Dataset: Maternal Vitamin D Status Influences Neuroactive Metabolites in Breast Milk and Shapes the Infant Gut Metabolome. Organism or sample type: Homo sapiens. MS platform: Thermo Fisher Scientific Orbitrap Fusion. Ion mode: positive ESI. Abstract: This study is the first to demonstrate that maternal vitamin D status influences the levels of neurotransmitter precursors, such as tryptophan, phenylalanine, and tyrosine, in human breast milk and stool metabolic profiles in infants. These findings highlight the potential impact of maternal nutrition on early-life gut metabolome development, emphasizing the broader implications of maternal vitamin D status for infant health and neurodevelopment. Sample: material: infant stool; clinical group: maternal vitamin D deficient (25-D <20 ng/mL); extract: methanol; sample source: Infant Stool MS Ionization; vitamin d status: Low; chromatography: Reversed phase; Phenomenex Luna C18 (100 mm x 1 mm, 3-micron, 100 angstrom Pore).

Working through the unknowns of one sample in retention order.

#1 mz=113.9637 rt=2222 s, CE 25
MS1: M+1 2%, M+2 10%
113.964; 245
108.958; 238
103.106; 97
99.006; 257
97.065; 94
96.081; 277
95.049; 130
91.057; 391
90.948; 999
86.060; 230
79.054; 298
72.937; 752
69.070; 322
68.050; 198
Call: Reads as iron adduct ion (FeC2H4NO+). Estimated probability 0.90.

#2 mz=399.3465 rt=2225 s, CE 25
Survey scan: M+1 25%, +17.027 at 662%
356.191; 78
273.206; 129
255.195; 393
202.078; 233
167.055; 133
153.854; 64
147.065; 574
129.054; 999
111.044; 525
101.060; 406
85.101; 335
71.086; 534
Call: C24H47O4+; most likely C24H46O4 as [M+H]+. No structure assigned. Estimated probability 0.99.
Candidates for C24H46O4 [M+H]+, with the chance of each: bis(7-methyloctyl) hexanedioate, CC(C)CCCCCCOC(=O)CCCCC(=O)OCCCCCCC(C)C, p=0.21; bis(3,5,5-trimethylhexyl) hexanedioate, CC(CCOC(=O)CCCCC(=O)OCCC(C)CC(C)(C)C)CC(C)(C)C, p=0.05; something else, p=0.74
Peaks: 71.086 C5H11+; 85.101 C6H13+; 101.060 C5H9O2+; 111.044 C6H7O2+; 129.054 C6H9O3+; 147.065 C6H11O4+; 255.195 C15H27O3+; 273.206 C15H29O4+

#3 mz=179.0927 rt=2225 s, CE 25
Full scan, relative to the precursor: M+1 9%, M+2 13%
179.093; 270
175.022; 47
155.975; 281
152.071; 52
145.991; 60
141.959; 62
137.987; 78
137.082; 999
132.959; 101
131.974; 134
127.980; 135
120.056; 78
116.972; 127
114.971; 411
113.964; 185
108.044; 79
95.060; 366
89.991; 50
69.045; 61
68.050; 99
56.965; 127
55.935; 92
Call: Tentative composition C8H11N4O+.

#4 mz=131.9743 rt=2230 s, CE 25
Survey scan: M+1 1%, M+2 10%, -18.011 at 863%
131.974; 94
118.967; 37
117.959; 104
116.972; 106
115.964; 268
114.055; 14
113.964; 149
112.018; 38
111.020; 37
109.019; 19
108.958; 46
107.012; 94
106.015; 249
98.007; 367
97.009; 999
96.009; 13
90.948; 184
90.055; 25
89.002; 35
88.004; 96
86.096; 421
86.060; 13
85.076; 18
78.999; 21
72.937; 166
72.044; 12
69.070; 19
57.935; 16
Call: Mass differences fit H2O to 113.964.

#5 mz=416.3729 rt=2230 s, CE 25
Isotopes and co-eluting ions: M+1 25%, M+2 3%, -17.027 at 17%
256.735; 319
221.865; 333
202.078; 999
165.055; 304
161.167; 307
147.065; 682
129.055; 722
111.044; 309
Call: Tentative composition C24H50NO4+.

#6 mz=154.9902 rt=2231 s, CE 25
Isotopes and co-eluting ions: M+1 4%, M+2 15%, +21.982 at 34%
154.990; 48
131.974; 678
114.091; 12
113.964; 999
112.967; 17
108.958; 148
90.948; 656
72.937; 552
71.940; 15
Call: Likely inorganic or metal-containing ion. Estimated probability 0.80.

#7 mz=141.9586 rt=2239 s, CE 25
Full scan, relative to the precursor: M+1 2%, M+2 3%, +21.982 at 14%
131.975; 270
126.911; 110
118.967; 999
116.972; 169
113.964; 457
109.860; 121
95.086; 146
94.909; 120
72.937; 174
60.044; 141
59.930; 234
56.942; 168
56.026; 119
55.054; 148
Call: Likely inorganic or metal-containing ion. Estimated probability 0.80.

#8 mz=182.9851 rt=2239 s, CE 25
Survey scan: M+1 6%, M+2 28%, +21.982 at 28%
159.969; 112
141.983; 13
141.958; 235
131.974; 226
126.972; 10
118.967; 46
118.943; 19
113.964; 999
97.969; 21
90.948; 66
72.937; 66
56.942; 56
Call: Likely inorganic or metal-containing ion. Estimated probability 0.80.

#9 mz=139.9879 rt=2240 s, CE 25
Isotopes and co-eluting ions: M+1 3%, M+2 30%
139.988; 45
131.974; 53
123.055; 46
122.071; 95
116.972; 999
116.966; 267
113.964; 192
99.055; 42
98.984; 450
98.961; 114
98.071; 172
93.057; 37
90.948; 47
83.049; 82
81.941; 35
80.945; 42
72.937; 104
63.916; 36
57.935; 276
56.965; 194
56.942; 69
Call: Likely inorganic or metal-containing ion. Estimated probability 0.80.

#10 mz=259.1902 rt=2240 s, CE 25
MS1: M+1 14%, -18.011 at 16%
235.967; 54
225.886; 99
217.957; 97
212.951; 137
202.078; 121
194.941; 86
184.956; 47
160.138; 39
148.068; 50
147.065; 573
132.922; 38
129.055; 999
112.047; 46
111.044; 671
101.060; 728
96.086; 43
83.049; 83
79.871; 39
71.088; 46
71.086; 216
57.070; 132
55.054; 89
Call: Likely Mono(2-ethylhexyl) adipate, CCCCC(CC)COC(=O)CCCCC(=O)O or a close isomer (C14H26O4, [M+H]+). Estimated probability 0.81.
Candidates for C14H26O4 [M+H]+, with the chance of each: Mono(2-ethylhexyl) adipate, CCCCC(CC)COC(=O)CCCCC(=O)O, p=0.20; Diisobutyl adipate, CC(C)COC(=O)CCCCC(=O)OCC(C)C, p=0.04; something else, p=0.76
Peaks: 55.054 C4H7+; 57.070 C4H9+; 71.086 C5H11+; 83.049 C5H7O+; 101.060 C5H9O2+; 111.044 C6H7O2+; 129.055 C6H9O3+; 147.065 C6H11O4+

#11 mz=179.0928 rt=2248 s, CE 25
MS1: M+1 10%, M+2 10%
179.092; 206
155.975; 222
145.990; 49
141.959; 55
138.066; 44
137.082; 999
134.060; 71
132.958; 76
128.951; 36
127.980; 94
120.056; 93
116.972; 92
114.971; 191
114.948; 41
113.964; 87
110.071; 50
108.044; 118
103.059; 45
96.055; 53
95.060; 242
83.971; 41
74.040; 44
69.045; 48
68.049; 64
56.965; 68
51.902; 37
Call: Tentative composition C8H11N4O+. Estimated probability 0.66.
Peaks: 68.049 C4H6N+; 69.045 C3H5N2+; 95.060 C5H7N2+; 96.055 C4H6N3+; 108.044 C6H6NO+; 110.071 C5H8N3+; 120.056 C6H6N3+; 137.082 C6H9N4+; 138.066 C6H8N3O+; 179.092 precursor

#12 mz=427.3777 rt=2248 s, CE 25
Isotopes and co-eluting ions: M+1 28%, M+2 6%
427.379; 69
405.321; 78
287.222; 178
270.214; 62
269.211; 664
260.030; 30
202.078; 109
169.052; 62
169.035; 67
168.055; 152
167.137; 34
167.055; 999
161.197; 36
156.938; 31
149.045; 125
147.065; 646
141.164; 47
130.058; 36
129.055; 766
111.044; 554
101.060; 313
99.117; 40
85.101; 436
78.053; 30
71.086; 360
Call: C26H51O4+; most likely C26H50O4 as [M+H]+. No structure assigned. Estimated probability 0.99.
Candidates for C26H50O4 [M+H]+, with the chance of each: bis(8-methylnonyl) hexanedioate, CC(C)CCCCCCCOC(=O)CCCCC(=O)OCCCCCCCC(C)C, p=0.13; didecyl hexanedioate, CCCCCCCCCCOC(=O)CCCCC(=O)OCCCCCCCCCC, p=0.05; CC(C)CCCC(C)CCOC(=O)CCCCC(=O)OCCC(C)CCCC(C)C (in silico), p=0.04; bis(5-methyl-2-propan-2-ylhexyl) hexanedioate, CC(C)CCC(COC(=O)CCCCC(=O)OCC(CCC(C)C)C(C)C)C(C)C, p=0.04; bis(2-ethyloctyl) hexanedioate, CCCCCCC(CC)COC(=O)CCCCC(=O)OCC(CC)CCCCCC, p=0.04; something else, p=0.70
Peaks: 71.086 C5H11+; 85.101 C6H13+; 101.060 C5H9O2+; 111.044 C6H7O2+; 129.055 C6H9O3+; 141.164 C10H21+; 147.065 C6H11O4+; 269.211 C16H29O3+; 287.222 C16H31O4+; 427.379 precursor

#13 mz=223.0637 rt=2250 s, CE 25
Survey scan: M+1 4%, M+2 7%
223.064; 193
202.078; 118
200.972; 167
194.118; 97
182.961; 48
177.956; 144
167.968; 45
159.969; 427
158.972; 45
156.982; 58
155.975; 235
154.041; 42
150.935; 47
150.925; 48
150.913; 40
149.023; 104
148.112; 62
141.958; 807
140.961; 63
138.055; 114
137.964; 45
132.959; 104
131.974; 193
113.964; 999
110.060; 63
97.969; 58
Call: Small ions: 110.060 C6H8NO+.

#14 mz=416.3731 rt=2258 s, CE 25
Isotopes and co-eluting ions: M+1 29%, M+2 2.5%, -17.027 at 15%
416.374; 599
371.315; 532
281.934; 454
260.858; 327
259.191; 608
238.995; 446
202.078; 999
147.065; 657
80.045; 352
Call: Tentative composition C24H50NO4+.

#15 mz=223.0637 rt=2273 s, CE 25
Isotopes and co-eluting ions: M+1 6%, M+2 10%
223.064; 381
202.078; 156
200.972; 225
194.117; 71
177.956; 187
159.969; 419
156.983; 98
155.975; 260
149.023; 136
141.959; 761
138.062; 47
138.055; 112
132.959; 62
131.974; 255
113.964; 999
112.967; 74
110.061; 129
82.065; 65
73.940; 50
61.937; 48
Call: Small ions: 110.061 C6H8NO+, 82.065 C5H8N+.
